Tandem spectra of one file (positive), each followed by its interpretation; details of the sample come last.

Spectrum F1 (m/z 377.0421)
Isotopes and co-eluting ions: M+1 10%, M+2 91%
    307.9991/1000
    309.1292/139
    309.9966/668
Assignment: Reads as inorganic or metal-containing ion. A better scan would help confirm this. (p = 0.78). It comes off at 3244 s. Collision energy 35.

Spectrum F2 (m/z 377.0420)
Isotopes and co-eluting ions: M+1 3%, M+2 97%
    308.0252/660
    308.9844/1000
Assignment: Reads as inorganic or metal-containing ion. A better scan would help confirm this. (p = 0.78). It comes off at 3246 s. Collision energy 35.

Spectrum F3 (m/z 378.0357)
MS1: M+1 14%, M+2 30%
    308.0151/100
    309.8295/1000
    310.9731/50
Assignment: Reads as inorganic or metal-containing ion. A better scan would help confirm this. (p = 0.78). It comes off at 3247 s. Collision energy 35.

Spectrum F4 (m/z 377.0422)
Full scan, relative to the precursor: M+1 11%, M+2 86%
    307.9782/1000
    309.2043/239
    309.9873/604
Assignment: Reads as inorganic or metal-containing ion. A better scan would help confirm this. (p = 0.78). It comes off at 3248 s. Collision energy 35.

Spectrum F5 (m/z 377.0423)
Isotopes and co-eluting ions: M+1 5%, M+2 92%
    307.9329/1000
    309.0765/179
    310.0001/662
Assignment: Reads as inorganic or metal-containing ion. A better scan would help confirm this. (p = 0.78). It comes off at 3249 s. Collision energy 35.

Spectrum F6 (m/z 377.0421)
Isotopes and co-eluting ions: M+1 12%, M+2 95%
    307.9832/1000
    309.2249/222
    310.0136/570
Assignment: Reads as inorganic or metal-containing ion. A better scan would help confirm this. (p = 0.78). It comes off at 3251 s. Collision energy 35.

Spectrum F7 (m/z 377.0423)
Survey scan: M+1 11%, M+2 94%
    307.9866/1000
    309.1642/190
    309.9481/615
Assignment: Reads as inorganic or metal-containing ion. A better scan would help confirm this. (p = 0.78). It comes off at 3253 s. Collision energy 35.

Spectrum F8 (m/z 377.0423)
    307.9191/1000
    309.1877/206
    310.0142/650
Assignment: Reads as inorganic or metal-containing ion. A better scan would help confirm this. (p = 0.78). It comes off at 3255 s. Collision energy 35.

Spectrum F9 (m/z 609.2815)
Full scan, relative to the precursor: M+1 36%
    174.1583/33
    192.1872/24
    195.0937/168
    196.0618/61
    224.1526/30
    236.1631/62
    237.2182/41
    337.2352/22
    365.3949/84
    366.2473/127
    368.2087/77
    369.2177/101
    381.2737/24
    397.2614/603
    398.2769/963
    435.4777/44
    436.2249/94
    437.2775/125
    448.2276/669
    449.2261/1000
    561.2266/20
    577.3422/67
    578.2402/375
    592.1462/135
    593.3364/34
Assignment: [M+H]+ of C33H40N2O9; best candidate, uncertain: Reserpine, COC(=O)C1C2CC3c4[nH]c5cc(OC)ccc5c4CCN3CC2CC(OC(=O)c2cc(OC)c(OC)c(OC)c2)C1OC. A better scan would help confirm this. (p = 0.52). It comes off at 3255 s. Collision energy 35.
Ranked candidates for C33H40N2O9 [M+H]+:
- Reserpine, COC(=O)C1C2CC3c4[nH]c5cc(OC)ccc5c4CCN3CC2CC(OC(=O)c2cc(OC)c(OC)c(OC)c2)C1OC: 52%
- Methoserpidine, COC(=O)C1C2CC3c4[nH]c5ccc(OC)cc5c4CCN3CC2CC(OC(=O)c2cc(OC)c(OC)c(OC)c2)C1OC: 10%
- other: 38%
Annotated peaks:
- 196.0618 = C9H10NO4+
- 236.1631 = C14H22NO2+
- 368.2087 = C19H30NO6+
- 436.2249 = C30H30NO2+ (loss of C3H11NO7)
- 437.2775 = C27H37N2O3+ (loss of C6H4O6)
- 448.2276 = C31H30NO2+ (loss of C2H11NO7)
- 578.2402 = C32H36NO9+ (loss of CH5N)

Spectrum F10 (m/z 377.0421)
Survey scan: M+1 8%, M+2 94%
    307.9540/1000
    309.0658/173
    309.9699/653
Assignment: Reads as inorganic or metal-containing ion. A better scan would help confirm this. (p = 0.78). It comes off at 3257 s. Collision energy 35.

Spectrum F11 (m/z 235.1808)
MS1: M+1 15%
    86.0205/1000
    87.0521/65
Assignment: Best ion formula, uncertain: C14H23N2O+. Much of the strong signal is not assigned to this ion. It comes off at 3258 s. Collision energy 35.

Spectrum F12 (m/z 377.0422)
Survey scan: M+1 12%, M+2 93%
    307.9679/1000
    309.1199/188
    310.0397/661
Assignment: Reads as inorganic or metal-containing ion. A better scan would help confirm this. (p = 0.78). It comes off at 3258 s. Collision energy 35.

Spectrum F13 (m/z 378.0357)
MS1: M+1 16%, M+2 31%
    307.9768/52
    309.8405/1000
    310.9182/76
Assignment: Reads as inorganic or metal-containing ion. (p = 0.80). It comes off at 3259 s. Collision energy 35.

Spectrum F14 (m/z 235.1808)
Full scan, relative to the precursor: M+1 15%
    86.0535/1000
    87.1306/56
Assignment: Best ion formula, uncertain: C14H23N2O+. A better scan would help confirm this. Much of the strong signal is not assigned to this ion. It comes off at 3260 s. Collision energy 35.

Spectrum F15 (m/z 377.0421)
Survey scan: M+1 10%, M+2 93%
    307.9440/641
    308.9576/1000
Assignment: Reads as inorganic or metal-containing ion. A better scan would help confirm this. (p = 0.78). It comes off at 3260 s. Collision energy 35.

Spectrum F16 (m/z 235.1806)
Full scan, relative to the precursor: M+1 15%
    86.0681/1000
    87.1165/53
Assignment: Best ion formula, uncertain: C14H23N2O+. A better scan would help confirm this. Much of the strong signal is not assigned to this ion. It comes off at 3262 s. Collision energy 35.

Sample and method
Listed for the study as a whole: Jatropha curcas, blank sample
Instrument: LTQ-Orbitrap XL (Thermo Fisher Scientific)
Sample metadata: dev stage: stage 3; organism: Jatropha curcas; tissue: fruit
Project: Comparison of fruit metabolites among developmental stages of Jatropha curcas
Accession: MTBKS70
